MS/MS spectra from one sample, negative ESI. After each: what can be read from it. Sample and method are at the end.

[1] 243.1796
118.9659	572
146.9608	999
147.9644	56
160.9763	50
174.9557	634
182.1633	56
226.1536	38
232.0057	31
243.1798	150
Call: The ion is C13H24NO3-. What was isolated is the M+1 isotope of that ion. The spectrum may be mixed. Elutes at 556 s. CE 35.

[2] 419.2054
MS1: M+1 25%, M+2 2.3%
59.0135	88	C2H3O2-
99.9296	61
109.0655	116	C7H9O-
113.0967	105	C7H13O-
152.9953	80
163.1127	73	C11H15O-
173.0973	61	C12H13O-
175.1125	151	C12H15O-
189.1280	339	C13H17O-
204.1155	108	C13H16O2-•
217.1608	73
229.0841	633	C12H14NaO3-
233.1180	72	C14H17O3-
235.1337	71	C14H19O3-
244.0705	64
255.0992	61	C14H16NaO3-
271.1906	90	C15H27O4-
271.2065	692	C19H27O-
283.2641	417
315.1962	492	C20H27O3-
333.2067	420	C20H29O4- loss of CH3NaO3
337.1779	349
351.2175	100	C20H31O5- loss of CHNaO2
353.1725	65
355.1887	999	C20H28NaO4- loss of CH2O2 + H2O
373.2004	63
406.2606	66
419.2056	80	C21H32NaO7- (precursor)
Call: Tentative composition C21H32NaO7-. Another ion of the same compound would help confirm this. Elutes at 563 s. CE 35.

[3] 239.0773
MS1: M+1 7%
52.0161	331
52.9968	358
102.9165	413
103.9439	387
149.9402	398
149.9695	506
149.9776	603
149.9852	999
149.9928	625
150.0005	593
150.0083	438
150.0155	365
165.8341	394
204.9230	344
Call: The ion is C8H15O8-. A better scan would help confirm this. Much of the strong signal is not assigned to this ion. Elutes at 562 s. CE 35.

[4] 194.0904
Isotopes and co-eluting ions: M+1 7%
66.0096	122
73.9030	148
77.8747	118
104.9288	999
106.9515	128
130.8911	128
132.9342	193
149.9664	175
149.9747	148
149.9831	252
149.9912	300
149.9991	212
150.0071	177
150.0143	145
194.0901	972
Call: Tentative composition C11H13O3-. What was isolated is the M+1 isotope of that ion. Elutes at 560 s. CE 35.

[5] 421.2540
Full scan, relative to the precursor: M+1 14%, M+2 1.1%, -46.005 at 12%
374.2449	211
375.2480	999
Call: The ion is C22H34N3O5-. What was isolated is the M+1 isotope of that ion. Elutes at 568 s. CE 35.

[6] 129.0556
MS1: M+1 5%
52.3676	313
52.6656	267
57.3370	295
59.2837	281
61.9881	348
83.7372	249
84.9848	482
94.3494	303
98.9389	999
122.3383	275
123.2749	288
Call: Tentative composition C6H9O3-. Much of the strong signal is not assigned to this ion. Elutes at 560 s. CE 35.

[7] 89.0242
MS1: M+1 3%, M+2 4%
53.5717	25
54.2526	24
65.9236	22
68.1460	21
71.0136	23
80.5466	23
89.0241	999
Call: Ion C3H5O3-, likely [M-H]- of C3H6O3; structure open. Elutes at 566 s. CE 35.

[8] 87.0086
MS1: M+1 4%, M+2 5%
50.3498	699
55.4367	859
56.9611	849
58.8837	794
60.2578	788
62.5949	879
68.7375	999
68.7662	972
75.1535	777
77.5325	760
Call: The ion is C3H3O3-. Possibly formed in the source. Much of the strong signal is not assigned to this ion. Elutes at 559 s. CE 35.

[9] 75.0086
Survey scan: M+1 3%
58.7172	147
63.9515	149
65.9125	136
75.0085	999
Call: The ion is C2H3O3-. Possibly formed in the source. Elutes at 560 s. CE 35.

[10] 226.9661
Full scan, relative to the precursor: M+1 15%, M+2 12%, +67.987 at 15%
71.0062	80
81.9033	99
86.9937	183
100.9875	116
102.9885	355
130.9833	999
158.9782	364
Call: Likely inorganic or metal-containing ion. A better scan would help confirm this. Elutes at 562 s. CE 35.

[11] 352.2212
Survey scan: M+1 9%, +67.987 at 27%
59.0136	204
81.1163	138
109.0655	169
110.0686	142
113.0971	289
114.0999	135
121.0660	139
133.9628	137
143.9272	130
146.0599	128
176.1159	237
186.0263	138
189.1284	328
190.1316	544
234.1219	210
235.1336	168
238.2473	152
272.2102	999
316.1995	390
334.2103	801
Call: The ion is C20H31O5-. What was isolated is the M+1 isotope of that ion. Elutes at 565 s. CE 35.

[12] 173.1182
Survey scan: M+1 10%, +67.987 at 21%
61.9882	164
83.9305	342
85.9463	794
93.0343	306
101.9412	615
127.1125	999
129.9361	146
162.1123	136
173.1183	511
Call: The ion is C9H17O3-. Much of the strong signal is not assigned to this ion. Elutes at 565 s. CE 35.

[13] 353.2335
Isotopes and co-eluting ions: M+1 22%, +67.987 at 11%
59.0137	194	C2H3O2-
83.0499	135	C5H7O-
96.9597	272
109.0655	129	C7H9O-
113.0971	348	C7H13O-
158.8837	139
173.1138	130
186.1607	111
191.1443	194	C13H19O-
193.1226	236	C12H17O2-
209.1180	209	C12H17O3-
221.1181	145	C13H17O3-
235.1339	349	C14H19O3-
243.9259	135
260.0963	122
269.9582	115
271.9429	156
273.2226	165	C19H29O- loss of CH4O4
302.2294	130
309.2066	279	C18H29O4- loss of C2H4O
317.2131	548
335.2228	731	C20H31O4- loss of H2O
353.2335	999	C20H33O5- (precursor)
Call: Likely alprostadil, CCCCCC(O)C=CC1C(O)CC(=O)C1CCCCCCC(=O)O or a close isomer (C20H34O5, [M-H]-). Elutes at 567 s. CE 35.
Structure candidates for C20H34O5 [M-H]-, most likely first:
alprostadil, CCCCCC(O)C=CC1C(O)CC(=O)C1CCCCCCC(=O)O (32%)
CCCCCC(O)C=CC1C(O)CC(=O)C1CC(C)(C)CCC(=O)O (4%)
something else (64%)

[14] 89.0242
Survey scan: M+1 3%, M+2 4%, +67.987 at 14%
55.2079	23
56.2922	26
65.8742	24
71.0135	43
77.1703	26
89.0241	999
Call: The ion is C3H5O3-. A better scan would help confirm this. Elutes at 560 s. CE 35.

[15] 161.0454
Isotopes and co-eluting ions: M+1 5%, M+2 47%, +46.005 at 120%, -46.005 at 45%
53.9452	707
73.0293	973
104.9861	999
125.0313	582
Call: Tentative composition C6H9O5-. Much of the strong signal is not assigned to this ion. Elutes at 560 s. CE 35.

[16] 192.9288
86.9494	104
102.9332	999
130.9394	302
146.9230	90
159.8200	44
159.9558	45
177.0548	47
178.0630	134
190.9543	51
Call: Likely inorganic or metal-containing ion. The spectrum may be mixed. Elutes at 562 s. CE 35.

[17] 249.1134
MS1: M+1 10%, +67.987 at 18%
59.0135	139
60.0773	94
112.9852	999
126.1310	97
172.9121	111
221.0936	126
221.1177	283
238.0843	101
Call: The ion is C14H17O4-. Much of the strong signal is not assigned to this ion. Elutes at 558 s. CE 35.

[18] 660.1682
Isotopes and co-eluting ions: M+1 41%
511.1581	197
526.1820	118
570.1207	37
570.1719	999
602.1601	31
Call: Ranked ion formulas (unconfirmed): C29H30N3O15-, score 0.09. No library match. Elutes at 565 s. CE 35.

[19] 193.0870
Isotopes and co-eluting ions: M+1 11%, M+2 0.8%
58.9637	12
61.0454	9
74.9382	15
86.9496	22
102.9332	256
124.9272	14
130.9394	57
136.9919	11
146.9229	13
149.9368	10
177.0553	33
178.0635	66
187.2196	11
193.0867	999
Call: Tentative composition C11H13O3-. Elutes at 557 s. CE 35.

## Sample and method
Organism or sample type: Homo sapiens
Instrument: Thermo Fusion Tribrid Orbitrap
Clinical group: non-IBD control
Treatment: none (non-IBD control)
Material: colon biopsy
Sample: sample source: Biopsy; factor: Control; chromatography: Reversed phase; ACQUITY UPLC CSH C18 (100 x 1 mm, 1.7 um)
Study: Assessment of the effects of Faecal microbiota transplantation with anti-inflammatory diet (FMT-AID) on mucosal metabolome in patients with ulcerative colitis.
